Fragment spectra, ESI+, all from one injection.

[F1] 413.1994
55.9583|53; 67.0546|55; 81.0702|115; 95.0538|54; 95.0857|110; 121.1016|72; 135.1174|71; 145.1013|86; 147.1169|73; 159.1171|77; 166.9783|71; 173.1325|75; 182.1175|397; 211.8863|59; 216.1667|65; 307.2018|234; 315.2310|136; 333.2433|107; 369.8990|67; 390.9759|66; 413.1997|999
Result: Neutral losses: SO3 to 333.2433. Low-mass fragments fit 173.1325 C13H17+, 159.1171 C12H15+, 147.1169 C11H15+, 145.1013 C11H13+, 135.1174 C10H15+, 121.1016 C9H13+, 95.0857 C7H11+, 81.0702 C6H9+, 67.0546 C5H7+. No confident formula. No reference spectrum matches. Elutes at 197 s.

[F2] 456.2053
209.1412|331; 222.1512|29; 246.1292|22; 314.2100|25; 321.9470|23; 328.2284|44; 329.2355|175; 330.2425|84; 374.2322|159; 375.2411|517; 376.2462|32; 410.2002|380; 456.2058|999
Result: Neutral losses: CH2O2 to 410.2002. Ranked ion formulas (unconfirmed): C22H34NO7S+ (88% of fragment height). If right, neutral C22H33NO7S, [M+H]+. If C22H34NO7S+: main product ions: 410.2002 C21H32NO5S+, 374.2322 C22H32NO4+, 330.2425 C21H32NO2+, 328.2284 C21H30NO2+. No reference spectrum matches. Elutes at 196 s.

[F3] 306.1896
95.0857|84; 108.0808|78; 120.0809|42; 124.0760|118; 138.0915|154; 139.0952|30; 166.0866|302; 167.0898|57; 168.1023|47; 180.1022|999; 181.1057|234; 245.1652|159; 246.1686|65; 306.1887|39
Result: Composition C17H25N2O3+; not identified further. The selected precursor is its M+1 isotope peak. Elutes at 194 s.

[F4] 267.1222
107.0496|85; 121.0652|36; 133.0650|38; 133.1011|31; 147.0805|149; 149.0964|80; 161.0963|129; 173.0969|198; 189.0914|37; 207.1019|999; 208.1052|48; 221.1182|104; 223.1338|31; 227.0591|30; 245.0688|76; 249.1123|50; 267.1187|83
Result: Ion C14H19O5+, likely [M+H]+ of C14H18O5; structure open. This scan alone may not settle the call. Elutes at 193 s.
Chance of each structure for C14H18O5 [M+H]+: 0.14 Cc1c(C=CCCC(=O)O)oc(CCC(=O)O)c1C (in silico) | 0.86 something else
Fragment ions: m/z 107.0496 C7H7O+ | m/z 147.0805 C10H11O+ | m/z 149.0964 C10H13O+ | m/z 161.0963 C11H13O+ | m/z 173.0969 C12H13O+ | m/z 207.1019 C12H15O3+ | m/z 221.1182 C13H17O3+ | m/z 249.1123 C14H17O4+

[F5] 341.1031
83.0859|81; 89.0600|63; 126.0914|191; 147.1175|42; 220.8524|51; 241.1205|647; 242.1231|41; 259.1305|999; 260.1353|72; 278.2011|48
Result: Best ion formula, uncertain: C19H17O6+. This scan alone may not settle the call. Much of the strong signal is not assigned to this ion. Elutes at 192 s.

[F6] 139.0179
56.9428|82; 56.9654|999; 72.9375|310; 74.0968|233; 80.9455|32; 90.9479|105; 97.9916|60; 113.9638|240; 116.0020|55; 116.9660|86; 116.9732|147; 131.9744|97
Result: Reads as inorganic or metal-containing ion. Elutes at 197 s.

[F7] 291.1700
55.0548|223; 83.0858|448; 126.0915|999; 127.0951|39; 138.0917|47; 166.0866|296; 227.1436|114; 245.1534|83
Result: Best ion formula, uncertain: C16H23N2O3+. Elutes at 195 s.
Fragment ions: m/z 55.0548 C4H7+ | m/z 83.0858 C6H11+ | m/z 126.0915 C7H12NO+ | m/z 138.0917 C8H12NO+ | m/z 166.0866 C9H12NO2+

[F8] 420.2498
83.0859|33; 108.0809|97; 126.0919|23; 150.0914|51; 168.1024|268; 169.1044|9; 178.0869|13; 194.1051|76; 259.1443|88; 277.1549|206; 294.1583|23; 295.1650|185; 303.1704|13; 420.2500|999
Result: Low-mass fragments fit 168.1024 C9H14NO2+, 150.0914 C9H12NO+, 126.0919 C7H12NO+, 108.0809 C7H10N+, 83.0859 C6H11+. Ranked ion formulas (unconfirmed): C22H34N3O5+ (93% of fragment height). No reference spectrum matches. Elutes at 194 s.

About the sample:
Source: Rattus norvegicus
Mass spectrometer: Q Exactive
Study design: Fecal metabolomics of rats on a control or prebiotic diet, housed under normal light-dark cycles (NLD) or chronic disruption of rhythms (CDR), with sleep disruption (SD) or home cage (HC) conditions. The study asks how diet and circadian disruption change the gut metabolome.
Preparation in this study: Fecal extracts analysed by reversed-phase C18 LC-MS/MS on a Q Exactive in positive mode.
Material: feces
Treatment: prebiotic diet
Setting: chronic disruption of rhythms
Data set: ONR Primary - Rat - fecal
